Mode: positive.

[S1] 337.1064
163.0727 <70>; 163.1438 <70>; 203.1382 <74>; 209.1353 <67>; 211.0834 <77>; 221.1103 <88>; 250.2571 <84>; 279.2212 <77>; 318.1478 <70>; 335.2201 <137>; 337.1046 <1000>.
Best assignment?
Best ion formula, uncertain: C18H18NaO5+. Another ion of the same compound would help confirm this. RT 4.9 min.

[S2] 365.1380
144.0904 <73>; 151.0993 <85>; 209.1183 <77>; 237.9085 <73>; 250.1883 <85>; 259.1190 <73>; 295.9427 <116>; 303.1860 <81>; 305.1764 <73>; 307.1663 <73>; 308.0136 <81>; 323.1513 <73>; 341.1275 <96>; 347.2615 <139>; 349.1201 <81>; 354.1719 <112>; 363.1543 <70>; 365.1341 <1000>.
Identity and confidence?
Best ion formula, uncertain: C20H22NaO5+. Another ion of the same compound would help confirm this. RT 5.7 min.

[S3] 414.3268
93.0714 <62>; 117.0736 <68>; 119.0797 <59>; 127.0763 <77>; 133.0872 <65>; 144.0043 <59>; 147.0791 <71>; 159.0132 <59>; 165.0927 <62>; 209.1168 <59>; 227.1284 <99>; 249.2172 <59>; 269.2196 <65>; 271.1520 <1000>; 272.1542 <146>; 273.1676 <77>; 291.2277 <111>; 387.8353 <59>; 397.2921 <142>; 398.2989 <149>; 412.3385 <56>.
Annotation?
C23H44NO5+; most likely C23H40O5 as [M+NH4]+. No structure assigned. RT 6.4 min.
Fragment ions: 127.0763: C7H11O2+ | 147.0791: C10H11O+ | 209.1168: C12H17O3+ | 227.1284: C12H19O4+ | 249.2172: C17H29O+ | 271.1520: C14H23O5+ | 273.1676: C14H25O5+ | 397.2921: C23H41O5+ loss of NH3
Chance of each structure for C23H40O5 [M+NH4]+: 0.49 CCCCCCC(C)(C)c1ccc(OCCOCCOCCOCCO)cc1 | 0.11 nonoxynol 4, CCCCCCCCCc1ccc(OCCOCCOCCOCCO)cc1 | 0.40 not listed

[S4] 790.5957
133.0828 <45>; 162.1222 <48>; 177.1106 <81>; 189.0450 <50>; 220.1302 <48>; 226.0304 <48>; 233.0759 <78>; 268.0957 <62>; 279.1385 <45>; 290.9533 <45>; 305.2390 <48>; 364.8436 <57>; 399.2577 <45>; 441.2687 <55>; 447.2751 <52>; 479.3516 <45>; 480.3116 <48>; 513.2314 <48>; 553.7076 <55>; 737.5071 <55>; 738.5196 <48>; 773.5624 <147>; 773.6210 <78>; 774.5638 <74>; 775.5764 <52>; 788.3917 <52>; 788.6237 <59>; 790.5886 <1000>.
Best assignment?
Best ion formula, uncertain: C39H84NO14+. A better scan would help confirm this. RT 6.6 min.

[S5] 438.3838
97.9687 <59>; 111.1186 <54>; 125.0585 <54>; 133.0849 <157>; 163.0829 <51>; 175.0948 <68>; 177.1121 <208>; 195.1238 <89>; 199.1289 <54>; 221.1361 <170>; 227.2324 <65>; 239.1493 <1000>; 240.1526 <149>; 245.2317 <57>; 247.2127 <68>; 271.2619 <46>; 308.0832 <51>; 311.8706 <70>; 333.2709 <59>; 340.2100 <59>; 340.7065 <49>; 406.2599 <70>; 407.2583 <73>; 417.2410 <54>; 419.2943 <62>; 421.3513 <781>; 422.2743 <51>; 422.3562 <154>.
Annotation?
C23H52NO6+; most likely C23H48O6 as [M+NH4]+. No structure assigned. Class: Organooxygen compounds. RT 6.7 min.
Fragment ions: 125.0585: C7H9O2+ | 175.0948: C8H15O4+ | 239.1493: C10H23O6+ | 421.3513: C23H49O6+ loss of NH3
Chance of each structure for C23H48O6 [M+NH4]+: 0.14 2-[2-[2-[2-(2-tridecoxyethoxy)ethoxy]ethoxy]ethoxy]ethanol, CCCCCCCCCCCCCOCCOCCOCCOCCOCCO | 0.04 CC(C)CCCCCCCCCCOCCOCCOCCOCCOCCO | 0.82 not listed

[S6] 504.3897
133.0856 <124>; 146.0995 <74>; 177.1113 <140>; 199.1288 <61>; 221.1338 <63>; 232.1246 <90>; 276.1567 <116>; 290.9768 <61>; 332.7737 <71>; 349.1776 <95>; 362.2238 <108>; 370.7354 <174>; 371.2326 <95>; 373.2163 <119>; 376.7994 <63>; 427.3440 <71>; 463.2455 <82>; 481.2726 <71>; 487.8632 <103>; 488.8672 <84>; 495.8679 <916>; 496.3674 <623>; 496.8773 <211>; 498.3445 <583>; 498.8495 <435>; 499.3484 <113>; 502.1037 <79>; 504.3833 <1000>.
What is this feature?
Ion formula C27H54NO7+; adduct and structure open. A better scan would help confirm this. Some main peaks are unassigned, so the spectrum may be mixed. RT 7.8 min.

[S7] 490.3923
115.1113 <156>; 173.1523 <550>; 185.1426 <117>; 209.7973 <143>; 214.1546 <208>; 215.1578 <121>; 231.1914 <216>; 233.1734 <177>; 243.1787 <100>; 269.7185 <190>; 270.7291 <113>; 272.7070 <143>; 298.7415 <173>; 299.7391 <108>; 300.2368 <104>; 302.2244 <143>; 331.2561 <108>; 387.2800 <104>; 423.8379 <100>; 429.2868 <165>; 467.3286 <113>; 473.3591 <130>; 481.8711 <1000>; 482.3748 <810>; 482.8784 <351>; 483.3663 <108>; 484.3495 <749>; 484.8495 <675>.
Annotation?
Best ion formula, uncertain: C30H52NO4+. A better scan would help confirm this. Some main peaks are unassigned, so the spectrum may be mixed. RT 8.0 min.

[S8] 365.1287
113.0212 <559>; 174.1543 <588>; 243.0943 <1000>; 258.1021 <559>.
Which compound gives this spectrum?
Best ion formula, uncertain: C29H17+. May be an in-source fragment. RT 8.5 min.

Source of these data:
Organism: Homo sapiens
Mass spectrometer: maXis
Material: skin swab
Dataset: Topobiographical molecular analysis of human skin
